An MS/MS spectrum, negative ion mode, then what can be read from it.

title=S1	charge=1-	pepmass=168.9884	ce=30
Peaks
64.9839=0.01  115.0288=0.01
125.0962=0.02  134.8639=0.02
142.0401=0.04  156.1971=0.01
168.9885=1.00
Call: Likely inorganic or metal-containing ion. This scan alone may not settle the call. Retention time: 1.2 min.

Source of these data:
Sample origin: Homo sapiens
Acquired on: Thermo Q Exactive Plus Orbitrap
Treatment: KEAP1 inhibitor
Material: cell culture medium
Method: HILIC amide, negative mode, 1,2-13C-glucose labelling
Genotype: wild type
Time: end of labelling (14.5 h)
Strain: H441
Dataset: NRF2 supports non-small cell lung cancer growth independently of CBP/p300-enhanced glutathione synthesis: Using 1,2-13C-glucose to measure PPP Flux in A549 cells (Part 3 of 3)
Accession: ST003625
